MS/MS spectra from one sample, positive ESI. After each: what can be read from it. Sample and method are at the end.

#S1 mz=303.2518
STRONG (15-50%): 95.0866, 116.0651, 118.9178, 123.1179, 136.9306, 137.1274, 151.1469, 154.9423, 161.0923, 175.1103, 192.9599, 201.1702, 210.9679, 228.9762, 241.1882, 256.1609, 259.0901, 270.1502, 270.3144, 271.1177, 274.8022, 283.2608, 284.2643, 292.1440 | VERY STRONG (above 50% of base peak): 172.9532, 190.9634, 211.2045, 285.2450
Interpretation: Tentative composition C17H35O4+. Some main peaks are unassigned, so the spectrum may be mixed. It comes off at 484 s.

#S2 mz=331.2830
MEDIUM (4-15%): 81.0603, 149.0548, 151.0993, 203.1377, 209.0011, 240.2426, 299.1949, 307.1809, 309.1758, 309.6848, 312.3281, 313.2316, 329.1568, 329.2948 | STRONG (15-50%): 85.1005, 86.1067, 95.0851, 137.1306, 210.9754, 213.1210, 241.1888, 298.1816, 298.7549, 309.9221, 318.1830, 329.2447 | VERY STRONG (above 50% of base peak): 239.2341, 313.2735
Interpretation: Tentatively the lipid MG 16:0 (C19H38O4, [M+H]+). Some main peaks are unassigned, so the spectrum may be mixed. It comes off at 474 s.

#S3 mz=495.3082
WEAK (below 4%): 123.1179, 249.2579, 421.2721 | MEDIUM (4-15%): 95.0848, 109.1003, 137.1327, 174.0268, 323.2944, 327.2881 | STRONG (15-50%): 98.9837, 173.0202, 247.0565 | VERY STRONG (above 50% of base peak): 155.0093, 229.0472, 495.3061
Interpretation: Probably LPG O-18:2, C24H47O8P, as [M+H]+. It comes off at 488 s.
Assigned peaks: 495.3061 = C24H48O8P+ precursor; 327.2881 = C20H39O3+; 323.2944 = C21H39O2+; 247.0565 = C6H16O8P+; 229.0472 = C6H14O7P+; 173.0202 = C3H10O6P+; 155.0093 = C3H8O5P+; 137.1327 = C10H17+; 109.1003 = C8H13+; 98.9837 = H4O4P+; 95.0848 = C7H11+

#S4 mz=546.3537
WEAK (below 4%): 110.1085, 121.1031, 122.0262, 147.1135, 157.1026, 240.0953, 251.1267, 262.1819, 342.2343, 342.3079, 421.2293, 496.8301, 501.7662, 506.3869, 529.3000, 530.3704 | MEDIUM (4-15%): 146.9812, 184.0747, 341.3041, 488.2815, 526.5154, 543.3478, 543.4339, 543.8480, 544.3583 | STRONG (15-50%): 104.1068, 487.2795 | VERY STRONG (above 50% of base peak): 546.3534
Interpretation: Tentatively the lipid LPC 18:0 (C26H54NO7P, [M+Na]+). It comes off at 493 s.
Assigned peaks: 546.3534 = C26H54NNaO7P+ precursor; 487.2795 = C23H45NaO7P+ (loss of C3H9N); 341.3041 = C21H41O3+; 251.1267 = C14H19O4+; 184.0747 = C12H10NO+; 146.9812 = C2H5NaO4P+; 104.1068 = C5H14NO+

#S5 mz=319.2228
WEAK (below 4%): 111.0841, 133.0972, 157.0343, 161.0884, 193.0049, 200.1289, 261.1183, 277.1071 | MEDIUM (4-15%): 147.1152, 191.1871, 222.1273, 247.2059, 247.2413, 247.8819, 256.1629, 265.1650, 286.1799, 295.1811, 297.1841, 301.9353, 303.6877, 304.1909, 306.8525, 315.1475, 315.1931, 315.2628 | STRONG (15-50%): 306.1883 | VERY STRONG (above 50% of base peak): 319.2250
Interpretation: Tentative composition C18H32NaO3+. This ion alone may not settle the call. It comes off at 482 s.

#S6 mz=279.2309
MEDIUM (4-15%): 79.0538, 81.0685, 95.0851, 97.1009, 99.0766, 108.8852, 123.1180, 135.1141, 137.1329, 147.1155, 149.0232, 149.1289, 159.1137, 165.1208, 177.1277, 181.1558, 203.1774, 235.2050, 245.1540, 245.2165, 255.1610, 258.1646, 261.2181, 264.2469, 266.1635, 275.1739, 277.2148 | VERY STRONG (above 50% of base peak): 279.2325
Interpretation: Ion formula C18H31O2+; adduct and structure open. It comes off at 476 s.

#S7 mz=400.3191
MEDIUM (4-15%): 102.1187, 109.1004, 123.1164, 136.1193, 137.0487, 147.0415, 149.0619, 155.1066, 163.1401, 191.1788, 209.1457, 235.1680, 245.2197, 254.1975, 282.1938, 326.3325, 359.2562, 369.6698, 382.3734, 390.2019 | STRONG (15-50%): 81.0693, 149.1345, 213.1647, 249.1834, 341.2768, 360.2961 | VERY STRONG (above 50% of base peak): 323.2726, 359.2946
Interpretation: Small ions: 155.1066 C9H15O2+, 123.1164 C9H15+, 109.1004 C8H13+, 81.0693 C6H9+. Formula: undetermined. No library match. It comes off at 470 s.

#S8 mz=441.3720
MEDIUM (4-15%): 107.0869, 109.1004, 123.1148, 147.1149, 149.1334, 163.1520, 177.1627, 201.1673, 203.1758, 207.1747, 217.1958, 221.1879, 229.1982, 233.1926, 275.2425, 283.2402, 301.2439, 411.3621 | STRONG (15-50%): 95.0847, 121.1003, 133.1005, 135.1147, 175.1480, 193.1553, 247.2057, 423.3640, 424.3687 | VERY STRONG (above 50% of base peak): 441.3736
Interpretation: Ion formula C30H49O2+; adduct and structure open. A better scan would help confirm this. It comes off at 474 s.

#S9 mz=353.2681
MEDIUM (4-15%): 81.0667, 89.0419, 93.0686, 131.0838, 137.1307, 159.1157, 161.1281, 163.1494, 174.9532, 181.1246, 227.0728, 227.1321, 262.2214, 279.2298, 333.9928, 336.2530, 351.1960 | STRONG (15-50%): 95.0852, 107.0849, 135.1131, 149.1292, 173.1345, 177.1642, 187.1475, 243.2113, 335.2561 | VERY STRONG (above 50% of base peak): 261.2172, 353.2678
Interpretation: Ion formula C21H37O4+; adduct and structure open. It comes off at 489 s.

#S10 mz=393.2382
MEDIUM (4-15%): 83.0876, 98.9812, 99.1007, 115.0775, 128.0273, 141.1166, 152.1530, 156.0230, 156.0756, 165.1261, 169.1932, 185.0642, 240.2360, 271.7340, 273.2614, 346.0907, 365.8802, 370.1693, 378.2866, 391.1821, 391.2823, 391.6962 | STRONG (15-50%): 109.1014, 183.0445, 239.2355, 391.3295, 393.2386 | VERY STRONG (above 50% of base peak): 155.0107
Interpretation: Small ions: 109.1014 C8H13+. Formula: undetermined. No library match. It comes off at 479 s.

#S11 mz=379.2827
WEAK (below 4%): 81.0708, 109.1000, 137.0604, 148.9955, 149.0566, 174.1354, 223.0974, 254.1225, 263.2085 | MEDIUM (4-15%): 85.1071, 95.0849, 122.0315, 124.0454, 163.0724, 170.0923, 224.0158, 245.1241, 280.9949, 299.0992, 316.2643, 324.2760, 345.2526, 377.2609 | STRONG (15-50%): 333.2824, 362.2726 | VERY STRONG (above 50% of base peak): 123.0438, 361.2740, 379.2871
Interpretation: Formula candidates: C23H39O4+ (33% of fragment height). If C23H39O4+: assigned ions: 361.2740 C23H37O3+, 123.0438 C7H7O2+, 95.0849 C7H11+. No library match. It comes off at 485 s.

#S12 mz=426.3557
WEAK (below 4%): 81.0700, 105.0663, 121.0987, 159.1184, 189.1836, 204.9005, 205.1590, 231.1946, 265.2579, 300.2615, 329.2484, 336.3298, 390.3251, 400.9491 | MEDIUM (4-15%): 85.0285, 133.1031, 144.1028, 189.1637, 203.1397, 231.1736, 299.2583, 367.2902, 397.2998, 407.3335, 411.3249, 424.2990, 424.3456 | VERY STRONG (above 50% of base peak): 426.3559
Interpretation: Tentative composition C25H48NO4+. A better scan would help confirm this. It comes off at 478 s.

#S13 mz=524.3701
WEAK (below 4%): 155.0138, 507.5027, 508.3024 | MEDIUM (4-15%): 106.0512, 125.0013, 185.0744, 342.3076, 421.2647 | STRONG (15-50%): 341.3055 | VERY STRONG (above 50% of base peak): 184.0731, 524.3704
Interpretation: Ion formula C26H55NO7P+; adduct and structure open. Likely class: Glycerophospholipids. A better scan would help confirm this. It comes off at 481 s.
Assigned peaks: 524.3704 = C26H55NO7P+ precursor; 341.3055 = C24H39N+•; 184.0731 = C5H15NO4P+

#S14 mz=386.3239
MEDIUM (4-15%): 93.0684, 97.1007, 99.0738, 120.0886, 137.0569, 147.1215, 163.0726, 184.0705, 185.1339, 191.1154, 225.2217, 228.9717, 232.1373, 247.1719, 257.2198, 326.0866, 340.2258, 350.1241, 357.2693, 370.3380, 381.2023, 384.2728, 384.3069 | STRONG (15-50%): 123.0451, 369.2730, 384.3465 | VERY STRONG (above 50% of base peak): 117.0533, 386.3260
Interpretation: Tentative composition C22H44NO4+. A better scan would help confirm this. It comes off at 479 s.

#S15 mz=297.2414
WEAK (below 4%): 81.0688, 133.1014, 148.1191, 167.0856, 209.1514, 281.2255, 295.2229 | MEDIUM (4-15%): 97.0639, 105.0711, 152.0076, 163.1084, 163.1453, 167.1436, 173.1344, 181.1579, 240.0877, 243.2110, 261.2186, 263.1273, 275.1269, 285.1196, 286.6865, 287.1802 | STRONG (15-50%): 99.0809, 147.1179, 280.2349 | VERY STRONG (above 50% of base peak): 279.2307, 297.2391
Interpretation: Losses from the precursor: H2O to 279.2307. Formula candidates: C18H33O3+ (27% of fragment height). If C18H33O3+: fragments: 279.2307 C18H31O2+, 243.2110 C18H27+, 181.1579 C12H21O+, 167.1436 C11H19O+, 99.0809 C6H11O+, 97.0639 C6H9O+. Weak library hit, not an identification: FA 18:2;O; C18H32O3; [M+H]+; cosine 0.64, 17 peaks. It comes off at 476 s.

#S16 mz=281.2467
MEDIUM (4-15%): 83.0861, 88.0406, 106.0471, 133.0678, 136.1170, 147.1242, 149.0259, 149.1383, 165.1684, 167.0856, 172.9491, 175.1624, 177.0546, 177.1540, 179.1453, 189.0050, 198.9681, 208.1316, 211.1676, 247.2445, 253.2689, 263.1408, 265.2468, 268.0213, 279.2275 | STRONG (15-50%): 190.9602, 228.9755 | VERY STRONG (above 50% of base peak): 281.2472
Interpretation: Formula: undetermined. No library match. It comes off at 484 s.

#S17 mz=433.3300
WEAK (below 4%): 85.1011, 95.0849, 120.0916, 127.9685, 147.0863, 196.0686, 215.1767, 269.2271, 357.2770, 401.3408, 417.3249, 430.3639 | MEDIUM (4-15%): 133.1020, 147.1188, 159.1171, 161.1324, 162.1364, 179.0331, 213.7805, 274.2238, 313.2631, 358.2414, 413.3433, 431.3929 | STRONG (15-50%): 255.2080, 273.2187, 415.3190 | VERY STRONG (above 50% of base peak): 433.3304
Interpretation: Tentative composition C27H45O4+. It comes off at 476 s.

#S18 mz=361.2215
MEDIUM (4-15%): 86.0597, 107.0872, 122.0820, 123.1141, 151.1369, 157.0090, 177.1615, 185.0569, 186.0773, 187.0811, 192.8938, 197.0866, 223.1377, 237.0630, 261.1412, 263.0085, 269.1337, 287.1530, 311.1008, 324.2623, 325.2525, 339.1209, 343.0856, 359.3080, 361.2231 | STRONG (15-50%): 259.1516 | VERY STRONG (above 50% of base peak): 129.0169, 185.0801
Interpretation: [M+H]+ of C18H32O7; best candidate, uncertain: Tributyl citrate, CCCCOC(=O)CC(O)(CC(=O)OCCCC)C(=O)OCCCC. Likely class: Carboxylic acids and derivatives. It comes off at 472 s.
Structure candidates for C18H32O7 [M+H]+, most likely first: Tributyl citrate, CCCCOC(=O)CC(O)(CC(=O)OCCCC)C(=O)OCCCC (58%); CCCCOC(=O)CC(O)(CC(=O)OCC(C)C)C(=O)OCCCC (17%); tris(2-methylpropyl) 2-hydroxypropane-1,2,3-tricarboxylate, CC(C)COC(=O)CC(O)(CC(=O)OCC(C)C)C(=O)OCC(C)C (8%); CCCCOC(=O)CC(O)(CC(=O)OCC(C)C)C(=O)OCC(C)C (3%); not listed (14%)
Assigned peaks: 361.2231 = C18H33O7+ precursor; 185.0801 = C9H13O4+; 129.0169 = C5H5O4+

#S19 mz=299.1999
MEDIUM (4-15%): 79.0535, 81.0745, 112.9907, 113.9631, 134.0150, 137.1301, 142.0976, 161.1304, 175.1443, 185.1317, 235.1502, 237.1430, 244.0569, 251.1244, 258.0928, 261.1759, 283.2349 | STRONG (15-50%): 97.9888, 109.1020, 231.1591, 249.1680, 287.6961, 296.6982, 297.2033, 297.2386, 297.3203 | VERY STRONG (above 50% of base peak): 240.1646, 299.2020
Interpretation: Small ions: 79.0535 C6H7+. Formula: undetermined. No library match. It comes off at 495 s.

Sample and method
Organism: Mus musculus
MS platform: Bruker impact HD (Q-TOF)
Material: feces
Time: embryonic day 17.5
Data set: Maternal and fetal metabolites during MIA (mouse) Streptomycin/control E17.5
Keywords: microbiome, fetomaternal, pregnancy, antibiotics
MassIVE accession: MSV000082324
